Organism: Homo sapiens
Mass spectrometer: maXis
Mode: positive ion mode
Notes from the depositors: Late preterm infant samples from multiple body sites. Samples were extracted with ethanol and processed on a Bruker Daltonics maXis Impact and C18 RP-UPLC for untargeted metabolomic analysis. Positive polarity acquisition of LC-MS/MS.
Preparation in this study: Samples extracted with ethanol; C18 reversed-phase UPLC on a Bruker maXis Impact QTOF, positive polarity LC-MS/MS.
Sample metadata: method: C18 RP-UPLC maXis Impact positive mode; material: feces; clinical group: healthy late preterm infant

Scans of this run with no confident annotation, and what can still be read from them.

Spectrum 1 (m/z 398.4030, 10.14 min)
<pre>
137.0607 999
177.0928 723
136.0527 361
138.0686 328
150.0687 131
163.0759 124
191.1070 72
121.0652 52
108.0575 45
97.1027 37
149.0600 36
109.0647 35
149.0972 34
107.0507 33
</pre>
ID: Tentative composition C25H52NO2+. This scan alone may not settle the call.

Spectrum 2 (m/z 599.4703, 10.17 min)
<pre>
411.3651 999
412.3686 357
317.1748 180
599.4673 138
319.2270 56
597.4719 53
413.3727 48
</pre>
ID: C38H63O5+; most likely C38H62O5 as [M+H]+. No structure assigned.
Candidates for C38H62O5 [M+H]+, with the chance of each: CCC(CCC(C)C1CCC2C3C(=O)C=C4CC(OC(=O)CCCCCCCC(=O)O)CCC4(C)C3CCC12C)C(C)C (in silico), p=0.15; something else, p=0.85
Peak formulas, by exact mass: 599.4673: C38H63O5+ (precursor); 411.3651: C29H47O+; 319.2270: C20H31O3+; 317.1748: C19H25O4+

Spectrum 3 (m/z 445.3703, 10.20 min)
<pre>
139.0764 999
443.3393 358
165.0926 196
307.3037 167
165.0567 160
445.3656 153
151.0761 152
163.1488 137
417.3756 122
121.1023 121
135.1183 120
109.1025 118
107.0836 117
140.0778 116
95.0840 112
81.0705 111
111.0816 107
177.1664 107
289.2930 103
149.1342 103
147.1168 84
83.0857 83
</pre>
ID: Tentative composition C29H49O3+. This scan alone may not settle the call.
Candidates for C29H48O3 [M+H]+, with the chance of each: Cc1c(C)c2c(c(C)c1O)CCC(C)(CCCC(C)CCCC(C)CCCC(C)C=O)O2 (in silico), p=0.06; Cc1c(C)c2c(c(C)c1O)CC(=O)C(C)(CCCC(C)CCCC(C)CCCC(C)C)O2, p=0.03; Cc1c(C)c2c(c(C)c1O)CCC(C)(CCCC(C)CCCC(C)CCCC1(C)CO1)O2 (in silico), p=0.03; something else, p=0.88
Peak formulas, by exact mass: 445.3656: C29H49O3+ (precursor); 417.3756: C28H49O2+ (CO lost); 165.0926: C10H13O2+; 163.1488: C12H19+; 151.0761: C9H11O2+; 149.1342: C11H17+; 147.1168: C11H15+; 139.0764: C8H11O2+; 135.1183: C10H15+; 121.1023: C9H13+; 111.0816: C7H11O+; 109.1025: C8H13+; 95.0840: C7H11+; 83.0857: C6H11+; 81.0705: C6H9+

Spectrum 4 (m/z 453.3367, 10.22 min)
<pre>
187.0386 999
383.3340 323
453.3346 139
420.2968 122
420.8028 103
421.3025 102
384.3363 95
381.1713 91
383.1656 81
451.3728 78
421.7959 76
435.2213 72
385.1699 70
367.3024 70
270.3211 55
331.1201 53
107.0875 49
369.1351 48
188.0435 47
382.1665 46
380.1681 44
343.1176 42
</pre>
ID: Tentative composition C30H45O3+.
Peak formulas, by exact mass: 453.3346: C30H45O3+ (precursor); 383.3340: C27H43O+ (C3H2O2 lost); 367.3024: C26H39O+ (C4H6O2 lost); 187.0386: C11H7O3+

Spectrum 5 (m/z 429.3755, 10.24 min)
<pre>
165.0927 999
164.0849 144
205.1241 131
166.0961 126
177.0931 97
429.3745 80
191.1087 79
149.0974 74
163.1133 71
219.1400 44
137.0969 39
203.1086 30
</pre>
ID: C29H49O2+; most likely C29H48O2 as [M+H]+. No structure assigned.
Candidates for C29H48O2 [M+H]+, with the chance of each: C=C(C)CCCC(C)CCCC(C)CCCC1(C)CCc2c(C)c(O)c(C)c(C)c2O1, p=0.30; C=C(C)C(CCC(C)CCCC(C)C)CCC1(C)CCc2c(C)c(O)c(C)c(C)c2O1, p=0.03; something else, p=0.67
Peak formulas, by exact mass: 429.3745: C29H49O2+ (precursor); 219.1400: C14H19O2+; 205.1241: C13H17O2+; 191.1087: C12H15O2+; 177.0931: C11H13O2+; 165.0927: C10H13O2+; 163.1133: C11H15O+; 149.0974: C10H13O+

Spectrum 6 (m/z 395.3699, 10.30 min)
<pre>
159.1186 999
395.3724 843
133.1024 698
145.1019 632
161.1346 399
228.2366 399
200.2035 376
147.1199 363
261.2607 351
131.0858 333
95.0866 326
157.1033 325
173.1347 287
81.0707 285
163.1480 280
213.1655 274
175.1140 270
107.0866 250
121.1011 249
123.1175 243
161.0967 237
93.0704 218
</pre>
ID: Tentative composition C29H47+. This scan alone may not settle the call.
Peak formulas, by exact mass: 261.2607: C19H33+; 213.1655: C16H21+; 163.1480: C12H19+; 159.1186: C12H15+; 145.1019: C11H13+; 133.1024: C10H13+; 131.0858: C10H11+; 123.1175: C9H15+; 121.1011: C9H13+; 107.0866: C8H11+; 95.0866: C7H11+; 93.0704: C7H9+; 81.0707: C6H9+

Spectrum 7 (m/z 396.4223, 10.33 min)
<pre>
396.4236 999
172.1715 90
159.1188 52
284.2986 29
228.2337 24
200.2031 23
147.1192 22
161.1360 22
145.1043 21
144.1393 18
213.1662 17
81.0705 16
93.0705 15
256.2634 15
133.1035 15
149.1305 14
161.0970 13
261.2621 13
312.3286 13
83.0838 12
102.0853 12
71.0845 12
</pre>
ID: Tentative composition C26H54NO+.

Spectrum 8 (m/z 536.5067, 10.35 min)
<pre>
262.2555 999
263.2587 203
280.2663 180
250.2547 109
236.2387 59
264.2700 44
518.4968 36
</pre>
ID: Tentatively the lipid Cer 34:2;O2 (C34H65NO3, [M+H]+).
Peak formulas, by exact mass: 280.2663: C18H34NO+; 264.2700: C18H34N+; 262.2555: C18H32N+; 250.2547: C17H32N+; 236.2387: C16H30N+

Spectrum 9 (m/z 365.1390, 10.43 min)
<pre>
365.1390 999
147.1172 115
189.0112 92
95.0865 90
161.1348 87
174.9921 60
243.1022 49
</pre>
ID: Tentative composition C22H21O5+. This scan alone may not settle the call.
Peak formulas, by exact mass: 365.1390: C22H21O5+ (precursor); 243.1022: C15H15O3+; 147.1172: C11H15+; 95.0865: C7H11+

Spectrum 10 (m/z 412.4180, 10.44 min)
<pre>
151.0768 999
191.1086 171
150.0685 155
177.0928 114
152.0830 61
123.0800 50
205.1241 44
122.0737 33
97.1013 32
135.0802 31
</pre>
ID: Candidate ion formulas, none certain: C26H54NO2+ 0.89. Top candidate: [M+H]+ of C26H53NO2. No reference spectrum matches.

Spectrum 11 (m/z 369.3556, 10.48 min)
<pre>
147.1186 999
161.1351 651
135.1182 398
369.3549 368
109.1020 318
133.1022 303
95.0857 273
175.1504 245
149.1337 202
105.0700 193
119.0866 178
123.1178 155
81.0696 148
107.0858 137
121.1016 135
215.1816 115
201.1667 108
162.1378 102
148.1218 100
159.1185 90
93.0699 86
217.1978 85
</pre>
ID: C27H45+; most likely C27H48O2 as [M+H-2H2O]+. No structure assigned. Class: Steroids and steroid derivatives. This scan alone may not settle the call.
Candidates for C27H48O2 [M+H-2H2O]+, with the chance of each: 5-beta-cholestan-3-beta,6-beta-diol, CC(C)CCCC(C)C1CCC2C3CC(O)C4CC(O)CCC4(C)C3CCC12C, p=0.10; CC(C)CCCC(C)C1CCC2C3CCC4CC(O)CC(O)C4(C)C3CCC12C, p=0.05; 5beta-cholestane-3alpha,7alpha-diol, CC(C)CCCC(C)C1CCC2C3C(O)CC4CC(O)CCC4(C)C3CCC12C, p=0.04; 5alpha-Hydroxycholesterol, CC(C)CCCC(C)C1CCC2C3CCC4(O)CC(O)CCC4(C)C3CCC12C, p=0.04; something else, p=0.77
Peak formulas, by exact mass: 369.3549: C27H45+ (precursor); 215.1816: C16H23+; 159.1185: C12H15+; 149.1337: C11H17+; 147.1186: C11H15+; 135.1182: C10H15+; 133.1022: C10H13+; 123.1178: C9H15+; 121.1016: C9H13+; 119.0866: C9H11+; 109.1020: C8H13+; 107.0858: C8H11+; 105.0700: C8H9+; 95.0857: C7H11+; 93.0699: C7H9+; 81.0696: C6H9+

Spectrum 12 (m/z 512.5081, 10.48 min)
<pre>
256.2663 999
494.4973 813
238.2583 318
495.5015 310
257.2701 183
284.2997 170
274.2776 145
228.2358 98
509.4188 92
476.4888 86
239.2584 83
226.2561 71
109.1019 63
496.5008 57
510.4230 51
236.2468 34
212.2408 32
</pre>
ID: Tentatively the lipid Cer 32:0;O2 (C32H65NO3, [M+H]+). This scan alone may not settle the call.
Peak formulas, by exact mass: 494.4973: C32H64NO2+ (H2O lost); 256.2663: C16H34NO+; 109.1019: C8H13+

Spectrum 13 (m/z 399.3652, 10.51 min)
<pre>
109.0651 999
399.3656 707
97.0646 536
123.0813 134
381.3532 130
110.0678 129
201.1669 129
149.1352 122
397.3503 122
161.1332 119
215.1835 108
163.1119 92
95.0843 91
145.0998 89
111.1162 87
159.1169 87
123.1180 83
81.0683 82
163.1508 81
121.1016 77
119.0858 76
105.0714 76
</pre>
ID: [M+H]+ of C28H46O; best candidate, uncertain: campest-4-en-3-one, CC(C)C(C)CCC(C)C1CCC2C3CCC4=CC(=O)CCC4(C)C3CCC12C. Class: Steroids and steroid derivatives.
Candidates for C28H46O [M+H]+, with the chance of each: campest-4-en-3-one, CC(C)C(C)CCC(C)C1CCC2C3CCC4=CC(=O)CCC4(C)C3CCC12C, p=0.66; CCC(C)CCCC(C)C1CCC2C3CCC4=CC(=O)CCC4(C)C3CCC12C, p=0.03; something else, p=0.31
Peak formulas, by exact mass: 399.3656: C28H47O+ (precursor); 381.3532: C28H45+ (H2O lost); 163.1119: C11H15O+; 161.1332: C12H17+; 159.1169: C12H15+; 145.0998: C11H13+; 123.1180: C9H15+; 123.0813: C8H11O+; 121.1016: C9H13+; 119.0858: C9H11+; 111.1162: C8H15+; 109.0651: C7H9O+; 105.0714: C8H9+; 97.0646: C6H9O+; 95.0843: C7H11+; 81.0683: C6H9+

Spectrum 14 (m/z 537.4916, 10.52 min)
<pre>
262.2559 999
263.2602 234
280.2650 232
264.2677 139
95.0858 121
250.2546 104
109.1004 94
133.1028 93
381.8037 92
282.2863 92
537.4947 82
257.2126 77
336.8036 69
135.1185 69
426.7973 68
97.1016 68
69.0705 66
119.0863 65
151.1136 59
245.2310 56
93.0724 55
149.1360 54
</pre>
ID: Tentative composition C34H65O4+. This ion alone may not settle the call. Some main peaks are unassigned, so the spectrum may be mixed.

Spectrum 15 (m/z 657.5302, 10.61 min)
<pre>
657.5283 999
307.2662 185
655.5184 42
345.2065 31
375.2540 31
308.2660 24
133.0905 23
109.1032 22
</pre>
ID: C36H74NaO8+; most likely C36H74O8 as [M+Na]+. No structure assigned. This ion alone may not settle the call.
Peak formulas, by exact mass: 657.5283: C36H74NaO8+ (precursor); 307.2662: C20H35O2+
